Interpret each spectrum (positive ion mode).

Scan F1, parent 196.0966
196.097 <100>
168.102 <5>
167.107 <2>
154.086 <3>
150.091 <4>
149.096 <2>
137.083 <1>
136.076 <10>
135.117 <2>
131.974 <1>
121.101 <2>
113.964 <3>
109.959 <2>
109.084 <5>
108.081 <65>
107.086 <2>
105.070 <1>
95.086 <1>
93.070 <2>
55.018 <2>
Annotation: C10H14NO3+; most likely C10H13NO3 as [M+H]+. No structure assigned. (p = 0.89). Eluted at 157 s.
Peak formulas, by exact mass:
  108.081 = C7H10N+ (C3H4O3 lost)
  136.076 = C8H10NO+ (C2H4O2 lost)
  150.091 = C9H12NO+ (CH2O2 lost)
  154.086 = C8H12NO2+ (C2H2O lost)
  168.102 = C9H14NO2+ (CO lost)
  196.097 = C10H14NO3+ precursor
Possible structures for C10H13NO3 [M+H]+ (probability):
  3-(5-formyl-2,4-dimethyl-1H-pyrrol-3-yl)propanoic acid, Cc1[nH]c(C=O)c(C)c1CCC(=O)O (47%)
  3-(2-formyl-4,5-dimethyl-1H-pyrrol-3-yl)propanoic acid, Cc1[nH]c(C=O)c(CCC(=O)O)c1C (4%)
  3-(4-ethyl-5-formyl-1H-pyrrol-3-yl)propanoic acid, CCc1c(CCC(=O)O)c[nH]c1C=O (3%)
  3-(3-formyl-2,4-dimethylpyrrol-1-yl)propanoic acid, Cc1cn(CCC(=O)O)c(C)c1C=O (3%)
  none of these (43%)

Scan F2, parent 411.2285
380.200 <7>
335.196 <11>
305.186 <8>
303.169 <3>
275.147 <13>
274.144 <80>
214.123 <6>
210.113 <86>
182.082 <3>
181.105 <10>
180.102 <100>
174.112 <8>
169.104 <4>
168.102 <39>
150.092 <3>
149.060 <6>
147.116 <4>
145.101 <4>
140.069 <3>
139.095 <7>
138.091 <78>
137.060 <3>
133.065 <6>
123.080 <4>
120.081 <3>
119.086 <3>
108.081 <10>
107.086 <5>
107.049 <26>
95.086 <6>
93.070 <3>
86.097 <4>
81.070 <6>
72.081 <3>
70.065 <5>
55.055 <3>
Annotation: C24H31N2O4+; most likely C24H30N2O4 as [M+H]+. No structure assigned. A better scan would help confirm this. (p = 0.80). Eluted at 157 s.
Peak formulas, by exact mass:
  70.065 = C4H8N+
  81.070 = C6H9+
  86.097 = C5H12N+
  95.086 = C7H11+
  107.049 = C7H7O+
  107.086 = C8H11+
  108.081 = C7H10N+
  133.065 = C9H9O+
  138.091 = C8H12NO+
  149.060 = C9H9O2+
  168.102 = C9H14NO2+
  174.112 = C8H16NO3+
  180.102 = C10H14NO2+
  210.113 = C11H16NO3+
  214.123 = C14H16NO+
  274.144 = C16H20NO3+
  305.186 = C17H25N2O3+
  335.196 = C18H27N2O4+ (C6H4 lost)

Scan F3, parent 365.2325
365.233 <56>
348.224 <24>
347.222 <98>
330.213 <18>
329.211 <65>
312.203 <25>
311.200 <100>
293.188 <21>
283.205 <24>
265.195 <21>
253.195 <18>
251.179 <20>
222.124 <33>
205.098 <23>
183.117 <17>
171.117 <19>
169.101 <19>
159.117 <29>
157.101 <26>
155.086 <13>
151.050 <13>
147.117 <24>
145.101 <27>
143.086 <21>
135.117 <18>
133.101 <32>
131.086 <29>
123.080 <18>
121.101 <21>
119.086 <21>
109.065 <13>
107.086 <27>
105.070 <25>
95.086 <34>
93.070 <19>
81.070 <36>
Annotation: C21H33O5+; most likely C21H32O5 as [M+H]+. No structure assigned. (p = 0.86). Eluted at 157 s.
Peak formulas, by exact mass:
  81.070 = C6H9+
  93.070 = C7H9+
  95.086 = C7H11+
  105.070 = C8H9+
  107.086 = C8H11+
  109.065 = C7H9O+
  119.086 = C9H11+
  123.080 = C8H11O+
  131.086 = C10H11+
  135.117 = C10H15+
  143.086 = C11H11+
  145.101 = C11H13+
  147.117 = C11H15+
  155.086 = C12H11+
  157.101 = C12H13+
  159.117 = C12H15+
  169.101 = C13H13+
  171.117 = C13H15+
  183.117 = C14H15+
  222.124 = C13H18O3+•
  251.179 = C19H23+
  253.195 = C19H25+
  265.195 = C20H25+
  283.205 = C20H27O+ (CH6O4 lost)
  293.188 = C21H25O+ (H8O4 lost)
  311.200 = C21H27O2+ (3 H2O lost)
  329.211 = C21H29O3+ (2 H2O lost)
  347.222 = C21H31O4+ (H2O lost)
  365.233 = C21H33O5+ precursor
Possible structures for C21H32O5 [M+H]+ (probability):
  Tetrahydrocortisone, CC12CCC(O)CC1CCC1C2C(=O)CC2(C)C1CCC2(O)C(=O)CO (30%)
  3a,11b,21-Trihydroxy-20-oxo-5b-pregnan-18-al, CC12CCC(O)CC1CCC1C2C(O)CC2(C=O)C(C(=O)CO)CCC12 (26%)
  CC12CC(=O)C3C(CC(O)C4CC(O)CCC43C)C1CCC2C(=O)CO (15%)
  Tetrahydroaldosterone, CC12CCC(O)CC1CCC1C2C2CC3(C(O)O2)C(C(=O)CO)CCC13 (6%)
  none of these (23%)

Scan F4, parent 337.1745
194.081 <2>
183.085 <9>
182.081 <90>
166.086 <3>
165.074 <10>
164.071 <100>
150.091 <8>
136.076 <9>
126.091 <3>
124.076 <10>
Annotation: Ranked ion formulas (unconfirmed): C17H25N2O5+ 0.12. Eluted at 159 s.

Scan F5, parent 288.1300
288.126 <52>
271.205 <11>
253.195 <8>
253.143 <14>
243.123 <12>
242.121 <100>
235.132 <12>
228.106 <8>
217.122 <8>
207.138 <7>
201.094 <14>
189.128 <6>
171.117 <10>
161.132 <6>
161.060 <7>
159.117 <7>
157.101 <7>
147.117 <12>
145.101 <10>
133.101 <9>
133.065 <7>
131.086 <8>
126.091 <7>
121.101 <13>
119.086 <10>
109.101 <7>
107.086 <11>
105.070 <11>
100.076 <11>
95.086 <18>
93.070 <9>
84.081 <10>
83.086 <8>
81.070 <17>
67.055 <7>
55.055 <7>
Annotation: Low-mass fragments fit 131.086 C10H11+, 119.086 C9H11+, 109.101 C8H13+, 107.086 C8H11+, 105.070 C8H9+, 95.086 C7H11+, 93.070 C7H9+, 84.081 C5H10N+, 83.086 C6H11+, 81.070 C6H9+, 67.055 C5H7+, 55.055 C4H7+. Eluted at 159 s.

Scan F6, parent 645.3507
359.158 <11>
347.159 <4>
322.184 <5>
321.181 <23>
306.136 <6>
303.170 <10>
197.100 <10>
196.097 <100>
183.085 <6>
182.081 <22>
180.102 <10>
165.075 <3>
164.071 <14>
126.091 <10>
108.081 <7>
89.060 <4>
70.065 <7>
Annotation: Low-mass fragments fit 108.081 C7H10N+, 70.065 C4H8N+. Eluted at 160 s.

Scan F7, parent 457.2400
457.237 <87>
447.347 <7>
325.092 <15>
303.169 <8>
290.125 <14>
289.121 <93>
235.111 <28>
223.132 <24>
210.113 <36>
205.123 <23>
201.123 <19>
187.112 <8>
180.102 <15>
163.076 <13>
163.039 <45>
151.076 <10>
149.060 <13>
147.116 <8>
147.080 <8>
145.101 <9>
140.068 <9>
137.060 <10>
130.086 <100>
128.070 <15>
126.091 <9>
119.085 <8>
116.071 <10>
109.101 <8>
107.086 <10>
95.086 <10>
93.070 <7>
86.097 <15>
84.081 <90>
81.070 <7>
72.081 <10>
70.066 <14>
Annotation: Low-mass fragments fit 145.101 C11H13+, 119.085 C9H11+, 116.071 C5H10NO2+, 109.101 C8H13+, 107.086 C8H11+, 95.086 C7H11+, 93.070 C7H9+, 86.097 C5H12N+, 84.081 C5H10N+, 81.070 C6H9+, 72.081 C4H10N+, 70.066 C4H8N+. Eluted at 160 s.

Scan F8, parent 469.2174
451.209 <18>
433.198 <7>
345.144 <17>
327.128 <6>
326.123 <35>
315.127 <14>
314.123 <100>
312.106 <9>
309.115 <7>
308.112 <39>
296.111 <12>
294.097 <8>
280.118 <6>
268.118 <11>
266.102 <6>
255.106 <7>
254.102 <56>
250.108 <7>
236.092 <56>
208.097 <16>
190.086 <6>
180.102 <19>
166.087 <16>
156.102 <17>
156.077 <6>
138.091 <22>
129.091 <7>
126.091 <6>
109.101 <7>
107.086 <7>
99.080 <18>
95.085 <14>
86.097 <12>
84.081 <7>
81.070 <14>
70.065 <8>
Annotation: C22H33N2O9+; most likely C22H32N2O9 as [M+H]+. No structure assigned. (p = 0.76). Eluted at 160 s.
Peak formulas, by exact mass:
  70.065 = C4H8N+
  81.070 = C6H9+
  84.081 = C5H10N+
  86.097 = C5H12N+
  95.085 = C7H11+
  99.080 = C6H11O+
  107.086 = C8H11+
  109.101 = C8H13+
  126.091 = C7H12NO+
  129.091 = C7H13O2+
  138.091 = C8H12NO+
  156.102 = C8H14NO2+
  166.087 = C9H12NO2+
  180.102 = C10H14NO2+
  190.086 = C11H12NO2+
  208.097 = C11H14NO3+
  236.092 = C12H14NO4+
  250.108 = C13H16NO4+
  254.102 = C12H16NO5+
  266.102 = C13H16NO5+
  268.118 = C13H18NO5+
  280.118 = C14H18NO5+
  294.097 = C14H16NO6+
  296.111 = C14H18NO6+
  308.112 = C15H18NO6+
  312.106 = C14H18NO7+
  314.123 = C14H20NO7+
  326.123 = C15H20NO7+
  345.144 = C15H23NO8+•
  433.198 = C22H29N2O7+ (2 H2O lost)
  451.209 = C22H31N2O8+ (H2O lost)

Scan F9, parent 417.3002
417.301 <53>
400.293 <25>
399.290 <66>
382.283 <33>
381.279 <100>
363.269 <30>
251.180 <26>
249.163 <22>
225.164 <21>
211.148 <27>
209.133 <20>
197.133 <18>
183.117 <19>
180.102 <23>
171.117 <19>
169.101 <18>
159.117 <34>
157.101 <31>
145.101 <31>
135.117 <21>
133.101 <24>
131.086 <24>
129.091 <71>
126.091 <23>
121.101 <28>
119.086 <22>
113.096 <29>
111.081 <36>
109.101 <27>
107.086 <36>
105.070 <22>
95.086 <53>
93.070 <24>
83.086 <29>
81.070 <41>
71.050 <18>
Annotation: Ion formula probably C26H41O4+. (p = 0.52). Eluted at 161 s.
Peak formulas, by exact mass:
  71.050 = C4H7O+
  81.070 = C6H9+
  83.086 = C6H11+
  93.070 = C7H9+
  95.086 = C7H11+
  105.070 = C8H9+
  107.086 = C8H11+
  109.101 = C8H13+
  111.081 = C7H11O+
  113.096 = C7H13O+
  119.086 = C9H11+
  129.091 = C7H13O2+
  131.086 = C10H11+
  135.117 = C10H15+
  145.101 = C11H13+
  157.101 = C12H13+
  159.117 = C12H15+
  169.101 = C13H13+
  171.117 = C13H15+
  183.117 = C14H15+
  197.133 = C15H17+
  209.133 = C16H17+
  211.148 = C16H19+
  225.164 = C17H21+
  363.269 = C26H35O+ (3 H2O lost)
  381.279 = C26H37O2+ (2 H2O lost)
  399.290 = C26H39O3+ (H2O lost)
  417.301 = C26H41O4+ precursor

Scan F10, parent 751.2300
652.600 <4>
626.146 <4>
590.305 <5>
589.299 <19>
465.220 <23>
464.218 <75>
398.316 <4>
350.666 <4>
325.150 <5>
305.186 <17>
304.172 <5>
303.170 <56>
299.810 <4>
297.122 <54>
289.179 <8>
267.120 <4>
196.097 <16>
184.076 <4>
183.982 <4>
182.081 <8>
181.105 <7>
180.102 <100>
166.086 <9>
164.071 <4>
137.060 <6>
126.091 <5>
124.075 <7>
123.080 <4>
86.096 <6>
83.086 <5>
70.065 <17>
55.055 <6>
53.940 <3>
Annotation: Low-mass fragments fit 86.096 C5H12N+, 70.065 C4H8N+, 55.055 C4H7+. Eluted at 161 s.

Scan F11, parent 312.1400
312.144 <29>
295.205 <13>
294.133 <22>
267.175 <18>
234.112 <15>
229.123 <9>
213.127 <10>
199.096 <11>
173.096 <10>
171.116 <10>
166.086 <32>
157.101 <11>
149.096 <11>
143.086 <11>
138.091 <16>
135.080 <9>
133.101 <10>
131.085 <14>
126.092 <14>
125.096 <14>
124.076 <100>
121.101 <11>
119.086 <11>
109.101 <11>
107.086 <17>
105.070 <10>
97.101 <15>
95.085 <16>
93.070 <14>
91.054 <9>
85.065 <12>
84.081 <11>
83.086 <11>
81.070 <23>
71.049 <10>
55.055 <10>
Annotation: Low-mass fragments fit 157.101 C12H13+, 143.086 C11H11+, 131.085 C10H11+, 119.086 C9H11+, 109.101 C8H13+, 107.086 C8H11+, 105.070 C8H9+, 97.101 C7H13+, 95.085 C7H11+, 93.070 C7H9+, 91.054 C7H7+, 84.081 C5H10N+, 83.086 C6H11+, 81.070 C6H9+, 71.049 C4H7O+, 55.055 C4H7+. Ranked ion formulas (unconfirmed): C10H22N3O8+ 0.17; C13H23NNaO6+ 0.12. Eluted at 162 s.

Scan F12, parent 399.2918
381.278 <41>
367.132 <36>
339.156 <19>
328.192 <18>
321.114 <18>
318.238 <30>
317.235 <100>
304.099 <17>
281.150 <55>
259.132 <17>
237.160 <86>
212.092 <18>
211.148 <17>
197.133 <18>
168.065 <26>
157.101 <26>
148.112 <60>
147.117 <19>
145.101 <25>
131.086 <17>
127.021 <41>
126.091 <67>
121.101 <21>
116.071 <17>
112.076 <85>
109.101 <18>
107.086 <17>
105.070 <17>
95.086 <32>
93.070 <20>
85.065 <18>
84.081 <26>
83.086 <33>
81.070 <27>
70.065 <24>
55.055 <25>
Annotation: Low-mass fragments fit 157.101 C12H13+, 148.112 C10H14N+, 147.117 C11H15+, 145.101 C11H13+, 131.086 C10H11+, 116.071 C5H10NO2+, 109.101 C8H13+, 107.086 C8H11+, 105.070 C8H9+, 95.086 C7H11+, 93.070 C7H9+, 84.081 C5H10N+, 83.086 C6H11+, 81.070 C6H9+, 70.065 C4H8N+, 55.055 C4H7+. Eluted at 163 s.

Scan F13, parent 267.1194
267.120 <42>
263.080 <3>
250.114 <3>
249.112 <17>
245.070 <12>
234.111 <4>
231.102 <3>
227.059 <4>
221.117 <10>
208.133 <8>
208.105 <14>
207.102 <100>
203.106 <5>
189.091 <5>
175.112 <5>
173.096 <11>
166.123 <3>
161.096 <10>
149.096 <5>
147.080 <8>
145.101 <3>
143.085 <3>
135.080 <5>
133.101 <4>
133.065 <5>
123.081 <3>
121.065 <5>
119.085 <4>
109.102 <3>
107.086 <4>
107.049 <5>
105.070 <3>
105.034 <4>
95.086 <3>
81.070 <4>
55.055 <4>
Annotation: Ion formula probably C12H20NaO5+. A better scan would help confirm this. (p = 0.79). Eluted at 163 s.
Peak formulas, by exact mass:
  107.049 = C7H7O+
  121.065 = C8H9O+
  133.065 = C9H9O+
  135.080 = C9H11O+
  147.080 = C10H11O+
  149.096 = C10H13O+
  161.096 = C11H13O+
  173.096 = C12H13O+ (H7NaO4 lost)
  175.112 = C12H15O+ (H5NaO4 lost)
  189.091 = C12H13O2+ (H7NaO3 lost)
  207.102 = C12H15O3+ (H5NaO2 lost)
  267.120 = C12H20NaO5+ precursor

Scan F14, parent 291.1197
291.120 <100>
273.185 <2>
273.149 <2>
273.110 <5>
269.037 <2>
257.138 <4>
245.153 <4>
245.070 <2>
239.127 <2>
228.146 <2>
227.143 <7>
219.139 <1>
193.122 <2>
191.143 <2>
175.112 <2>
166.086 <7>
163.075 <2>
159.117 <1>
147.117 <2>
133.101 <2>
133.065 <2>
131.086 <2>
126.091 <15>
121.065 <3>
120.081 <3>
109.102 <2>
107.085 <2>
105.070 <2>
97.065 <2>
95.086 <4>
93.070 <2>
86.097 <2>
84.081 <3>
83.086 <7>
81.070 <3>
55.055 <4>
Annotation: Neutral losses: H2O to 273.110. Low-mass fragments fit 159.117 C12H15+, 147.117 C11H15+, 131.086 C10H11+, 109.102 C8H13+, 107.085 C8H11+, 105.070 C8H9+, 95.086 C7H11+, 93.070 C7H9+, 86.097 C5H12N+, 84.081 C5H10N+, 83.086 C6H11+, 81.070 C6H9+, 55.055 C4H7+. Eluted at 164 s.

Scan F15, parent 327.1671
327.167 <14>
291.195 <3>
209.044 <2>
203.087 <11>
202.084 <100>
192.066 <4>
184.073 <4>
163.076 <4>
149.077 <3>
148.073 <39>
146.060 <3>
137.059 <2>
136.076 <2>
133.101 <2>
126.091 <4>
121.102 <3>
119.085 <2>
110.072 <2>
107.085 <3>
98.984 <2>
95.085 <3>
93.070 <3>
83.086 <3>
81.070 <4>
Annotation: Ion formula probably C17H24N2NaO3+. (p = 0.69). Eluted at 166 s.
Peak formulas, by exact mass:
  81.070 = C6H9+
  148.073 = C7H11NNaO+
  163.076 = C10H11O2+
  192.066 = C10H10NO3+
  202.084 = C10H13NNaO2+
  327.167 = C17H24N2NaO3+ precursor

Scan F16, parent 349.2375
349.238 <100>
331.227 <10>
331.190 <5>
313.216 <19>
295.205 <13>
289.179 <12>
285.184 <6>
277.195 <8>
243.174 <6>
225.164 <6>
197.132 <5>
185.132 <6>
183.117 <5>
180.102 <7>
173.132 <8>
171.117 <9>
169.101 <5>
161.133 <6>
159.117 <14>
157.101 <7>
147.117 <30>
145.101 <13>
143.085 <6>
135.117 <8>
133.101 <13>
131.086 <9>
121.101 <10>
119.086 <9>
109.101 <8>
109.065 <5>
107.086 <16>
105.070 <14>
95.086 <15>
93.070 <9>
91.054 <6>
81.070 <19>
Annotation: [M+H]+ of C21H32O4; a weak lead is Alfadolone, CC12CC(=O)C3C(CCC4CC(O)CCC43C)C1CCC2C(=O)CO or something close to it. (p = 0.66). Eluted at 166 s.
Peak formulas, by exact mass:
  81.070 = C6H9+
  91.054 = C7H7+
  93.070 = C7H9+
  95.086 = C7H11+
  105.070 = C8H9+
  107.086 = C8H11+
  109.065 = C7H9O+
  109.101 = C8H13+
  119.086 = C9H11+
  131.086 = C10H11+
  135.117 = C10H15+
  143.085 = C11H11+
  145.101 = C11H13+
  147.117 = C11H15+
  157.101 = C12H13+
  159.117 = C12H15+
  161.133 = C12H17+
  169.101 = C13H13+
  171.117 = C13H15+
  173.132 = C13H17+
  183.117 = C14H15+
  185.132 = C14H17+
  243.174 = C17H23O+
  277.195 = C21H25+ (H8O4 lost)
  285.184 = C19H25O2+ (C2H8O2 lost)
  289.179 = C18H25O3+ (C3H8O lost)
  295.205 = C21H27O+ (3 H2O lost)
  313.216 = C21H29O2+ (2 H2O lost)
  331.227 = C21H31O3+ (H2O lost)
  349.238 = C21H33O4+ precursor
Possible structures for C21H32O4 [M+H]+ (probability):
  Alfadolone, CC12CC(=O)C3C(CCC4CC(O)CCC43C)C1CCC2C(=O)CO (45%)
  CC(=O)C1(O)CCC2C3CCC4CC(O)CCC4(C)C3C(=O)CC21C (20%)
  CC(=O)C1CCC2C3CCC4CC(O)C(O)CC4(C)C3C(=O)CC12C (7%)
  none of these (28%)

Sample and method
Source: Rattus norvegicus
Acquired on: Q Exactive
Material: feces
Dataset: ONR RatStudy
Keywords: Sleep Deprivation
